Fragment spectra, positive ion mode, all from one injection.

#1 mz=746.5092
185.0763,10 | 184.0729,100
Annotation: Composition C41H74NNaO7P+; not identified further. Class: Glycerophospholipids. Another ion of the same compound would help confirm this.

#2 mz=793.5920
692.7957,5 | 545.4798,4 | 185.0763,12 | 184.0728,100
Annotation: Likely the lipid PC O-38:6 (C46H82NO7P, [M+H]+). The selected precursor is its M+1 isotope peak.

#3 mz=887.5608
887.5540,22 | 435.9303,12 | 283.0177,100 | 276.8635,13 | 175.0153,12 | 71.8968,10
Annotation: C45H85NaO13P+; most likely C45H85O13P as [M+Na]+. No structure assigned.

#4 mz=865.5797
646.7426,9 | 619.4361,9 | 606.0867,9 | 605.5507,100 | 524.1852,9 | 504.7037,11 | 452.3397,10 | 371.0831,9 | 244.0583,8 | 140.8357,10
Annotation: C45H86O13P+; most likely C45H85O13P as [M+H]+. No structure assigned.

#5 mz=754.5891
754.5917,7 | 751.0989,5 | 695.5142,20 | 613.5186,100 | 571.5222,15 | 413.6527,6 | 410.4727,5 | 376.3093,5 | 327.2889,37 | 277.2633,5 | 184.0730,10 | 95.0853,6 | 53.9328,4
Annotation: Likely the lipid SM 36:1;O2 (C41H83N2O6P, [M+Na]+). The selected precursor is its M+1 isotope peak.

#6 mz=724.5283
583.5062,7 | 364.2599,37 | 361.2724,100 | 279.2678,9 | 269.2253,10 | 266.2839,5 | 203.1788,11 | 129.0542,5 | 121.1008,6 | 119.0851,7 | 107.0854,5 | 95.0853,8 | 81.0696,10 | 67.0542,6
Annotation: A weak lead: PE O-36:5, C41H74NO7P, [M+H]+.

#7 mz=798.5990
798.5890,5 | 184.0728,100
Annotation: Tentative composition C45H85NO8P+.

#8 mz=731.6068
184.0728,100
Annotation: Composition C41H84N2O6P+; not identified further. This scan alone may not settle the call.

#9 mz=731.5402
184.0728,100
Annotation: Likely the lipid PC 32:2 (C40H76NO8P, [M+H]+). The selected precursor is its M+1 isotope peak.

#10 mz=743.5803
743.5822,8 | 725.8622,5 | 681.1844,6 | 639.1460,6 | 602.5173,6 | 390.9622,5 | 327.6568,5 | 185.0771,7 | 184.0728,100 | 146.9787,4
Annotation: A weak lead: PC O-34:3, C42H80NO7P, [M+H]+. The selected precursor is its M+1 isotope peak.

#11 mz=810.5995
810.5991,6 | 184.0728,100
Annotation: C46H85NO8P+; most likely C46H84NO8P as [M+H]+. No structure assigned.

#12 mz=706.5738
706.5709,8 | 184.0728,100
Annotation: C39H81NO7P+; most likely C39H80NO7P as [M+H]+. No structure assigned. Class: Glycerophospholipids.

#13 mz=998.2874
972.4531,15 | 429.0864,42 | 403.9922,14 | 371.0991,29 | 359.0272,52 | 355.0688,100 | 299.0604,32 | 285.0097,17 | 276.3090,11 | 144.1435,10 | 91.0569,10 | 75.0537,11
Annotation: Reads as siloxane background ion.

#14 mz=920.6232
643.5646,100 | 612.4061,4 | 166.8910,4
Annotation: Likely the lipid PI 39:3 (C48H87O13P, [M+NH4]+).

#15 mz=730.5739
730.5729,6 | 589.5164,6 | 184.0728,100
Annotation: Tentative composition C41H81NO7P+.

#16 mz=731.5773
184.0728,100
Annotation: Tentative composition C41H81NO7P+.

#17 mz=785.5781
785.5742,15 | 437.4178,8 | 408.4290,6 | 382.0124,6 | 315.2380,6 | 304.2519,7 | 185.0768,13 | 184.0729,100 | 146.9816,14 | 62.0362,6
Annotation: Tentative composition C43H82N2O8P+.

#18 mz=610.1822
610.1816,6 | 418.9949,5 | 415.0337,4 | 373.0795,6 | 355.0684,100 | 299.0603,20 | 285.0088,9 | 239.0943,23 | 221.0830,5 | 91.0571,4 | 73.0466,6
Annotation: Reads as siloxane background ion.

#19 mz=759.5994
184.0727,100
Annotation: Tentative composition C42H84N2O7P+.

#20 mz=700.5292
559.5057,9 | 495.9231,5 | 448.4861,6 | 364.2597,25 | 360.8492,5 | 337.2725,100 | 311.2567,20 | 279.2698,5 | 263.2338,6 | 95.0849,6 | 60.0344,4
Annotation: A weak lead: PE O-34:3, C39H74NO7P, [M+H]+.

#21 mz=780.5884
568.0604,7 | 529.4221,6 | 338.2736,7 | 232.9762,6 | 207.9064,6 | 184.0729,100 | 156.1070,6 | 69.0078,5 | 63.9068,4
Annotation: Peaks explained: 529.4221 C34H57O4+, 184.0729 C5H15NO4P+. Tentative composition C45H83NO7P+. Class: Glycerophospholipids.

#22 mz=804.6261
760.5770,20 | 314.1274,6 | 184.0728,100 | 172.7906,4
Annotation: Likely the lipid PC O-40:5 (C48H88NO7P, [M+H-H2O]+).

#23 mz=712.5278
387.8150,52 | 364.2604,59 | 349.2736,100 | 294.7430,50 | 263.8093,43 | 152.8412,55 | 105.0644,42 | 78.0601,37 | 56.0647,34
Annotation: Fragment formulas: 364.2604 C18H39NO4P+, 349.2736 C22H37O3+. Tentative composition C40H75NO7P+.

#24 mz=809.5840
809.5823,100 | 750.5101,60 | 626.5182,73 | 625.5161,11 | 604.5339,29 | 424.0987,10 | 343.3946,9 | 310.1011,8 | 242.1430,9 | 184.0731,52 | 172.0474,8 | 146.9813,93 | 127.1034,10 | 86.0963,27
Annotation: A weak lead: PC 36:2, C44H84NO8P, [M+Na]+. The selected precursor is its M+1 isotope peak.

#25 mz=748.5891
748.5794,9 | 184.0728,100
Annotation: A weak lead: PC 33:0, C41H82NO8P, [M+H]+. This scan alone may not settle the call.

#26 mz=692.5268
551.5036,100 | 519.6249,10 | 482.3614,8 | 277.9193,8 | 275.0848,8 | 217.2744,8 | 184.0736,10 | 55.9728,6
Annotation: Reads as inorganic or metal-containing ion.

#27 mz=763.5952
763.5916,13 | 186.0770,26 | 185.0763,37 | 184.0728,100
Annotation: Tentative composition C41H84N2O8P+.

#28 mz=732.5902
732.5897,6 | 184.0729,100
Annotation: Likely the lipid PC O-33:1 (C41H82NO7P, [M+H]+). This scan alone may not settle the call.

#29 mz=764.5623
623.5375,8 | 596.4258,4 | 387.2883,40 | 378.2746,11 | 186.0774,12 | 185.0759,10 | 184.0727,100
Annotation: Tentative composition C44H79NO7P+. This scan alone may not settle the call.

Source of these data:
Organism: Homo sapiens
Mass spectrometer: Thermo Q Exactive Orbitrap
Study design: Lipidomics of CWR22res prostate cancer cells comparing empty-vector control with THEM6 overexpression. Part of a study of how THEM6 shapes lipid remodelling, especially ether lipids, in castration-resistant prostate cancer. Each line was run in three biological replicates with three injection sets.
Preparation in this study: Monophasic extraction of cell plates with butanol-methanol 1:1; reversed-phase Acquity CSH C18 (100 x 2.1 mm, 1.7 um) on Q Exactive Orbitrap, positive mode.
Strain: CWR22res
Material: prostate cancer cells
Genotype: THEM6 overexpression
Extract: butanol-methanol 1:1
Study: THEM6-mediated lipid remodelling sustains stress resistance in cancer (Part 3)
